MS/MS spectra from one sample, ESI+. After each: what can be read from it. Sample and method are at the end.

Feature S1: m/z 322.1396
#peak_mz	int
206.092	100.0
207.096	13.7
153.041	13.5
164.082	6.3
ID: Ranked ion formulas (unconfirmed): C15H20N3O5+ (65% of fragment height). It comes off at 1.1 min.

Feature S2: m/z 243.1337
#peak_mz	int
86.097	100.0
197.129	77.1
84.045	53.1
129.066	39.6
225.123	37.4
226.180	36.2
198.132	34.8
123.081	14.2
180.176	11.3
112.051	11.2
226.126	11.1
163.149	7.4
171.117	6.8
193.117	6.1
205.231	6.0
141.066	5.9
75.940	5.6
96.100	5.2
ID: Likely formula C11H18N2O4 ([M+H]+, ion C11H19N2O4+). It comes off at 1.1 min.
Structure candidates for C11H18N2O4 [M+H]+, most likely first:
  3-(5-butan-2-yl-3,6-dioxopiperazin-2-yl)propanoic acid, CCC(C)C1NC(=O)C(CCC(=O)O)NC1=O 7%
  PyroglutamylIsoleucine, CCC(C)C(NC(=O)C1CCC(=O)N1)C(=O)O 6%
  Pyroglutamylleucine, CC(C)CC(NC(=O)C1CCC(=O)N1)C(=O)O 5%
  other 82%
Peak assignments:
  225.123 C11H17N2O3+ (H2O lost)
  197.129 C10H17N2O2+ (CH2O2 lost)
  141.066 C6H9N2O2+
  129.066 C5H9N2O2+
  123.081 C8H11O+
  86.097 C5H12N+
  84.045 C4H6NO+

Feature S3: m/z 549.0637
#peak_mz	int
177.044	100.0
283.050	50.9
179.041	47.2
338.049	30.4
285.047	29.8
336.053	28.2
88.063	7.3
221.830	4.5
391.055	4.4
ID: Ranked ion formulas (unconfirmed): C14H23N4O15P2+ (96% of fragment height). It comes off at 2.4 min.

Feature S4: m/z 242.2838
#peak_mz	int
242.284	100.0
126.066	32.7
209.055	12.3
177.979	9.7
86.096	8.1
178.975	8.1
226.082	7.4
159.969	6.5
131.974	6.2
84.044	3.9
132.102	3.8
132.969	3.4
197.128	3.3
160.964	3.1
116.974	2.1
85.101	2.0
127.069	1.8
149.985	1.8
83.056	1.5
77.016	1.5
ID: Best ion formula, uncertain: C16H36N+. A better scan would help confirm this. It comes off at 3.6 min.

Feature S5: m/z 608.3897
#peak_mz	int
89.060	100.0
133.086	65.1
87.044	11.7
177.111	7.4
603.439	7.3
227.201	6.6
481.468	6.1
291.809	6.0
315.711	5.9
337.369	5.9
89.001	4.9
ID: Ranked ion formulas (unconfirmed): C32H54N3O8+ (65% of fragment height); C30H59NO9P+ (65% of fragment height). Fragments with one fitting formula: 133.086 C6H13O3+, 89.060 C4H9O2+, 87.044 C4H7O2+. It comes off at 3.6 min.

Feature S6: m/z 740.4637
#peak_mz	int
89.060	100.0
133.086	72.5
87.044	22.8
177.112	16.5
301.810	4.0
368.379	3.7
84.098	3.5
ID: Likely HO-PEG16-OH, OCCOCCOCCOCCOCCOCCOCCOCCOCCOCCOCCOCCOCCOCCOCCOCCO (C32H66O17, [M+NH4]+). It comes off at 4.2 min.
Structure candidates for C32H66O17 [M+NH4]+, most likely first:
  HO-PEG16-OH, OCCOCCOCCOCCOCCOCCOCCOCCOCCOCCOCCOCCOCCOCCOCCOCCO 83%
  other 17%
Peak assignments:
  177.112 C8H17O4+ (piece *CCOCCOCCOCCO)
  133.086 C6H13O3+ (piece *CCOCCOCCO)
  89.060 C4H9O2+ (piece *CCOCCO)
  87.044 C4H7O2+

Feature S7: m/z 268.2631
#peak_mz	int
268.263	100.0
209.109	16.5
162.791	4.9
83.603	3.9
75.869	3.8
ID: Best ion formula, uncertain: C17H34NO+. May be an in-source fragment. It comes off at 4.2 min.

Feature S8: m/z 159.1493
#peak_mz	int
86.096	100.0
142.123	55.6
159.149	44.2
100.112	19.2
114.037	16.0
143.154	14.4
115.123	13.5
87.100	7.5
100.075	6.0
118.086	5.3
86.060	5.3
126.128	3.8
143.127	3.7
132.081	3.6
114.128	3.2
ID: Likely C3:0 Cadaverine, CCC(=O)NCCCCCN (C8H18N2O, [M+H]+). It comes off at 4.4 min.
Structure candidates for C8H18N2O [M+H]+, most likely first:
  C3:0 Cadaverine, CCC(=O)NCCCCCN 81%
  other 19%
Peak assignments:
  159.149 C8H19N2O+ (precursor)
  142.123 C8H16NO+ (NH3 lost)
  115.123 C6H15N2+ (C2H4O lost)
  100.112 C6H14N+ (C2H5NO lost)
  100.075 C5H10NO+ (piece *CCNC(=O)CC)
  86.096 C5H12N+ (piece *CCCCCN)
  86.060 C4H8NO+ (piece *CNC(=O)CC)

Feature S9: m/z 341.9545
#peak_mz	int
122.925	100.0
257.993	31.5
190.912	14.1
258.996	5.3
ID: Reads as inorganic or metal-containing ion. It comes off at 4.6 min.

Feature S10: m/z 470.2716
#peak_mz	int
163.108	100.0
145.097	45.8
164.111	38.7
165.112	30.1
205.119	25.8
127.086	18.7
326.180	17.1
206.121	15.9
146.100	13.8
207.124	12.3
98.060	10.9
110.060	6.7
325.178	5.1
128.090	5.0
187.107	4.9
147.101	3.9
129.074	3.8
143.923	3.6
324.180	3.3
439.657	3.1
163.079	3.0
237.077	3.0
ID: Fragments with one fitting formula: 163.108 C6H15N2O3+, 145.097 C6H13N2O2+, 127.086 C6H11N2O+, 110.060 C6H8NO+, 98.060 C5H8NO+. It comes off at 9.7 min.

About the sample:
Organism: Homo sapiens
Mass spectrometer: Q Exactive
Preparation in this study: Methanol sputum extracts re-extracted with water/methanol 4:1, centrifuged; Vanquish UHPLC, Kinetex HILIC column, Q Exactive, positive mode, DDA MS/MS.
Study design: Sputum methanol extracts from cystic fibrosis patients treated with tobramycin were analysed by HILIC LC-MS/MS to detect tobramycin and its metabolites. Some patients had Aspergillus reads in oxygen experiments and others did not. Each patient has five replicate injections.
Method: HILIC positive DDA Q Exactive
Aspergillus reads: absent
Treatment: tobramycin
Clinical group: cystic fibrosis
Extract: methanol, then water/methanol 4:1
Material: sputum
Data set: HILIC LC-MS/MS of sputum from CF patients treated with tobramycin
